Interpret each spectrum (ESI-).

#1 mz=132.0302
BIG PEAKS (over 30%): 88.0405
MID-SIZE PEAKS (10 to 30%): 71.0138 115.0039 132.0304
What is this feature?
[M-H]- of C4H7NO4; probably Aspartic acid, NC(CC(=O)O)C(=O)O or a near isomer. Class: Carboxylic acids and derivatives. RT 18.0 min. Energy setting: 37.
Assigned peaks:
  132.0304 C4H6NO4- precursor
  115.0039 C4H3O4- (NH3 lost)
  88.0405 C3H6NO2- (CO2 lost)
  71.0138 C3H3O2- (CH3NO2 lost)
Possible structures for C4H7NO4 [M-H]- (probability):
  Aspartic acid, NC(CC(=O)O)C(=O)O 49%
  none of these 51%

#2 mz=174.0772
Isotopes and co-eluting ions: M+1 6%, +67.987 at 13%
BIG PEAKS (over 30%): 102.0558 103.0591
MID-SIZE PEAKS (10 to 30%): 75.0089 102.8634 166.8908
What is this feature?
C7H12NO4-; most likely C7H13NO4 as [M-H]-. No structure assigned. Much of the strong signal is not assigned to this ion. RT 18.1 min. Energy setting: 37.

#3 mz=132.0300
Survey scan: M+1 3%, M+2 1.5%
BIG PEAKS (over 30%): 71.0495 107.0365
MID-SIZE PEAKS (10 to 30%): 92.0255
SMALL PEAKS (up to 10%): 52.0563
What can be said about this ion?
Tentative composition C4H6NO4-. Much of the strong signal is not assigned to this ion. RT 18.3 min. Energy setting: 37.

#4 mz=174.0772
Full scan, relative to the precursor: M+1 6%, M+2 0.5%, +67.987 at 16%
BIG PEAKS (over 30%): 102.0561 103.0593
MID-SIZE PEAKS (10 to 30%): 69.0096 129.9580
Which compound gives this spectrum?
C7H12NO4-; most likely C7H13NO4 as [M-H]-. No structure assigned. Much of the strong signal is not assigned to this ion. RT 19.2 min. Energy setting: 37.

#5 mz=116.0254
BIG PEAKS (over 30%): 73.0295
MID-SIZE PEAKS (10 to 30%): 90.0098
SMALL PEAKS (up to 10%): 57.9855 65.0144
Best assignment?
Tentative composition C6H2N3-. Much of the strong signal is not assigned to this ion. The spectrum may be mixed. RT 19.4 min. Energy setting: 37.

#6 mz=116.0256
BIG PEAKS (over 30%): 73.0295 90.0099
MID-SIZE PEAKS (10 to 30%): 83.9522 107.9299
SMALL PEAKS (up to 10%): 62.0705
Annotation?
Composition C6H2N3-; not identified further. A better scan would help confirm this. Much of the strong signal is not assigned to this ion. The spectrum may be mixed. RT 19.6 min. Energy setting: 37.

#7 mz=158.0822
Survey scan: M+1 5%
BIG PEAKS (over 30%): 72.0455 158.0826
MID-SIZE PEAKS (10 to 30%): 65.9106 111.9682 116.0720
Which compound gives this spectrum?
C7H12NO3-; most likely C7H13NO3 as [M-H]-. No structure assigned. RT 19.6 min. Energy setting: 37.
Assigned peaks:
  158.0826 C7H12NO3- precursor
  116.0720 C5H10NO2- (C2H2O lost)
  72.0455 C3H6NO- (C4H6O2 lost)
Possible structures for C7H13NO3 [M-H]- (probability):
  3-[acetyl(methyl)amino]-2-methylpropanoic acid, CC(=O)N(C)CC(C)C(=O)O 11%
  none of these 89%

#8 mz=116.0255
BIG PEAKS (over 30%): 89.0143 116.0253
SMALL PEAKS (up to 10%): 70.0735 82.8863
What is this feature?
C6H2N3-; most likely C6H3N3 as [M-H]-. No structure assigned. RT 20.3 min. Energy setting: 37.

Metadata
Sample origin: Mus musculus
MS platform: Thermo Q Exactive Plus Orbitrap
Treatment: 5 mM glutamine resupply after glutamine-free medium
Genotype: GLS2 knockout
Material: primary hepatocytes
Time: 60 min after glutamine
Sample: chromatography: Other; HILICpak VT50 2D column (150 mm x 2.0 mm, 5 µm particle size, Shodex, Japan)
Data set: GLS2KO vs WT mouse hepatocytes
Accession: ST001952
